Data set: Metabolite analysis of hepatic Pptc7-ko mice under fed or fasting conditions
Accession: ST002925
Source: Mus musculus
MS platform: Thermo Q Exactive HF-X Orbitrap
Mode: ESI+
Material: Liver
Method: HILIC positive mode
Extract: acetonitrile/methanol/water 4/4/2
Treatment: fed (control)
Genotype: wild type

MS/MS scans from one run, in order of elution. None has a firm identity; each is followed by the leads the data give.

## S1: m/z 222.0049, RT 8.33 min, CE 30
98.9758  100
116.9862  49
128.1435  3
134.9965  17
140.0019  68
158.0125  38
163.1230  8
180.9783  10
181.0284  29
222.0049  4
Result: Probably not a sample metabolite as such: calcium adduct ion, CaC6H9NO4Na+. The spectrum may be mixed.

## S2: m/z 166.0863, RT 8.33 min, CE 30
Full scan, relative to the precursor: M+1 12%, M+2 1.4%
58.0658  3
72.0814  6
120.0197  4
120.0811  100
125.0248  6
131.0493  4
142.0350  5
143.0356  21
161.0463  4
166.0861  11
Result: Likely Phenylalanine, NC(Cc1ccccc1)C(=O)O or a close isomer (C9H11NO2, [M+H]+).
Peak formulas, by exact mass: m/z 166.0861 C9H12NO2+ (precursor) | m/z 120.0811 C8H10N+ (CH2O2 lost)
Chance of each structure for C9H11NO2 [M+H]+: Phenylalanine, NC(Cc1ccccc1)C(=O)O 47% | something else 53%

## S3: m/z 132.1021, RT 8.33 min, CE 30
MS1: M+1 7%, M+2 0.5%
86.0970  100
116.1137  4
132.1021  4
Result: Composition C6H14NO2+; not identified further. Likely class: Carboxylic acids and derivatives. This scan alone may not settle the call.
Peak formulas, by exact mass: m/z 132.1021 C6H14NO2+ (precursor) | m/z 86.0970 C5H12N+ (CH2O2 lost)
Chance of each structure for C6H13NO2 [M+H]+: Leucine, CC(C)CC(N)C(=O)O 25% | Isoleucine, CCC(C)C(N)C(=O)O 5% | something else 70%

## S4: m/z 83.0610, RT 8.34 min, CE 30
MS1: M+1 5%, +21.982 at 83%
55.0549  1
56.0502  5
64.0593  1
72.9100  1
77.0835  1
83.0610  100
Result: C4H7N2+; most likely C4H6N2 as [M+H]+. No structure assigned.
Peak formulas, by exact mass: m/z 83.0610 C4H7N2+ (precursor) | m/z 56.0502 C3H6N+ (HCN lost)
Chance of each structure for C4H6N2 [M+H]+: Fomepizole, Cc1cn[nH]c1 13% | 2-Methylimidazole, Cc1ncc[nH]1 5% | 1-Methylimidazole, Cn1ccnc1 5% | 4-methylimidazole, Cc1cnc[nH]1 5% | something else 72%

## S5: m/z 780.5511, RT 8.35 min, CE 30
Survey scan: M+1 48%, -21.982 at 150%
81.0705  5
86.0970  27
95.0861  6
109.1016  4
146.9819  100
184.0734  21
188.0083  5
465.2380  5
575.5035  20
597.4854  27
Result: C42H80NNaO8P+; most likely C42H80NO8P as [M+Na]+. No structure assigned. Likely class: Glycerophospholipids.
Peak formulas, by exact mass: m/z 465.2380 C23H39NaO6P+ | m/z 188.0083 C4H8NNaO4P+ | m/z 146.9819 C2H5NaO4P+ | m/z 95.0861 C7H11+ | m/z 86.0970 C5H12N+ | m/z 81.0705 C6H9+

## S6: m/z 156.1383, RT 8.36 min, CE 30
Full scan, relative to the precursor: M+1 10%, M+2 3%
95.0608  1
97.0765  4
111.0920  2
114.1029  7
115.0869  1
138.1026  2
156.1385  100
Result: Composition C9H18NO+; not identified further. Another ion of the same compound would help confirm this.

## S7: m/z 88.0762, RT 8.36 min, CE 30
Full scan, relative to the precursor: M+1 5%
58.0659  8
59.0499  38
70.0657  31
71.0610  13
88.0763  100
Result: C4H10NO+; most likely C4H9NO as [M+H]+. No structure assigned.
Peak formulas, by exact mass: m/z 88.0763 C4H10NO+ (precursor) | m/z 70.0657 C4H8N+ (H2O lost) | m/z 59.0499 C3H7O+ (CH3N lost) | m/z 58.0659 C3H8N+ (CH2O lost)
Chance of each structure for C4H9NO [M+H]+: 1-hydroxy-2,2-dimethylaziridine, CC1(C)CN1O 8% | 2-ethyl-1,3-oxazetidine, CCC1NCO1 7% | prop-2-enoxymethanamine, C=CCOCN 3% | something else 82%

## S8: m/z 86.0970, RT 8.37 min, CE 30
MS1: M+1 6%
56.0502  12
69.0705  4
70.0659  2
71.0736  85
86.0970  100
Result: Tentative composition C5H12N+.
Peak formulas, by exact mass: m/z 86.0970 C5H12N+ (precursor) | m/z 69.0705 C5H9+ (NH3 lost) | m/z 56.0502 C3H6N+ (C2H6 lost)
Chance of each structure: n,n,n-trimethylethenaminium, C=C[N+](C)(C)C as [M]+ 17% | diethyl(methanidylidene)azanium, [CH-]=[N+](CC)CC as [M+H]+ 7% | N-ethenyl-N-methylethanamine, C=CN(C)CC as [M+H]+ 3% | something else 73%
